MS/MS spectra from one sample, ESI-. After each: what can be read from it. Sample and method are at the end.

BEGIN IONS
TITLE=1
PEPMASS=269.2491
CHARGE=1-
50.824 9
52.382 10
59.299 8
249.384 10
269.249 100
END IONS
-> Ion formula C17H33O2-; adduct and structure open. A better scan would help confirm this. It comes off at 276 s. Collision energy 40.

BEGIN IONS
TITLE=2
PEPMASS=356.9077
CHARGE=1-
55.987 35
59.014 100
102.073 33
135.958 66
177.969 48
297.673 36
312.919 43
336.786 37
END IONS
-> Likely inorganic or metal-containing ion. It comes off at 277 s. Collision energy 40.

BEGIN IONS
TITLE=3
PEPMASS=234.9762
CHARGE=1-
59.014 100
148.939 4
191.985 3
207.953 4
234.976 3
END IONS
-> Ranked ion formulas (unconfirmed): C6H4ClN2O6-, score 0.10. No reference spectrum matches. It comes off at 277 s. Collision energy 40.

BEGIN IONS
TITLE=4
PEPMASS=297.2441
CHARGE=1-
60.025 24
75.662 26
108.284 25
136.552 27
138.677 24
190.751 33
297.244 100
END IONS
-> Tentative composition C18H33O3-. A better scan would help confirm this. Some main peaks are unassigned, so the spectrum may be mixed. It comes off at 278 s. Collision energy 40.

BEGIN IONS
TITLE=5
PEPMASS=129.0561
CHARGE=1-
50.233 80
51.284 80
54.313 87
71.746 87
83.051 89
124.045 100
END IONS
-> Losses from the precursor: CH2O2 to 83.051. Ion formula C6H9O3-; adduct and structure open. A better scan would help confirm this. Some main peaks are unassigned, so the spectrum may be mixed. It comes off at 278 s. Collision energy 40.

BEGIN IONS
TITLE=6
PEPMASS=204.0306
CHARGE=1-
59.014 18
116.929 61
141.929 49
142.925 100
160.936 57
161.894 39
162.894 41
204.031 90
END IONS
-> Likely inorganic or metal-containing ion. It comes off at 278 s. Collision energy 40.

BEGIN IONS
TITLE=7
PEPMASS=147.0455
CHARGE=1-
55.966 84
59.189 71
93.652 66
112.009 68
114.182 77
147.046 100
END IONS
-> Ion formula C9H7O2-; adduct and structure open. A better scan would help confirm this. Some main peaks are unassigned, so the spectrum may be mixed. It comes off at 280 s. Collision energy 40.

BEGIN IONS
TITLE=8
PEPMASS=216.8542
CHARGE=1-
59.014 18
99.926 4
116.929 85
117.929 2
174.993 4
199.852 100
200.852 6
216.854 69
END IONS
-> Likely inorganic or metal-containing ion. It comes off at 280 s. Collision energy 40.

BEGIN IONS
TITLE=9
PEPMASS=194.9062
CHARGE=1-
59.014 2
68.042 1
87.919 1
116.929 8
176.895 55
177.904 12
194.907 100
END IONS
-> Likely inorganic or metal-containing ion. It comes off at 281 s. Collision energy 40.

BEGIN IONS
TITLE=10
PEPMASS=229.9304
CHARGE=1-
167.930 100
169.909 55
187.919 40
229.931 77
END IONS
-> Likely inorganic or metal-containing ion. A better scan would help confirm this. It comes off at 282 s. Collision energy 40.

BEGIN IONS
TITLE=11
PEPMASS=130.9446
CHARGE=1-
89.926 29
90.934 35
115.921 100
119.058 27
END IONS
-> Likely inorganic or metal-containing ion. A better scan would help confirm this. It comes off at 283 s. Collision energy 40.

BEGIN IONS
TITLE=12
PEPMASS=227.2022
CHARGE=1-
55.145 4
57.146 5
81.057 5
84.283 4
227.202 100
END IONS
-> Tentative composition C14H27O2-. A better scan would help confirm this. It comes off at 285 s. Collision energy 40.

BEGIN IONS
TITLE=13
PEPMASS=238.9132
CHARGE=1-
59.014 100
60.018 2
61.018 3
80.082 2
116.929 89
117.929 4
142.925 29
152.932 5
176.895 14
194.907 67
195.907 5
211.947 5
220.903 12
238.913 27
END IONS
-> Likely inorganic or metal-containing ion. It comes off at 285 s. Collision energy 40.

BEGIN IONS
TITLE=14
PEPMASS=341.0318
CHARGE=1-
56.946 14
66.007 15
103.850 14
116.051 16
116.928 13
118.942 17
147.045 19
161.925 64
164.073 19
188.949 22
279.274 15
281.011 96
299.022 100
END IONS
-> Losses from the precursor: C2H2O to 299.022, C2H4O2 to 281.011. No confident formula. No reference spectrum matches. It comes off at 286 s. Collision energy 40.

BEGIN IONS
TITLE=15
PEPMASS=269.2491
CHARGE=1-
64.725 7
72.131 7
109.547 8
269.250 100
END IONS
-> Ion formula C17H33O2-; adduct and structure open. A better scan would help confirm this. It comes off at 286 s. Collision energy 40.

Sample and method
Species: Mus musculus
Instrument: Thermo Q Exactive HF hybrid Orbitrap
Preparation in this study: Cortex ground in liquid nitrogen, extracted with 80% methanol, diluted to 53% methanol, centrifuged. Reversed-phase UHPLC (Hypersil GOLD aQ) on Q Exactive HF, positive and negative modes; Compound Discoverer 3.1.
Run details: genotype: wild type; material: anterior cingulate cortex; strain: FVB129 (wild-type control for FMR1); sample source: Anterior Cingulate Cortex; chromatography: Reversed phase; Thermo Hypersil GOLD aQ (100 x 2.1mm,1.9um)
Dataset: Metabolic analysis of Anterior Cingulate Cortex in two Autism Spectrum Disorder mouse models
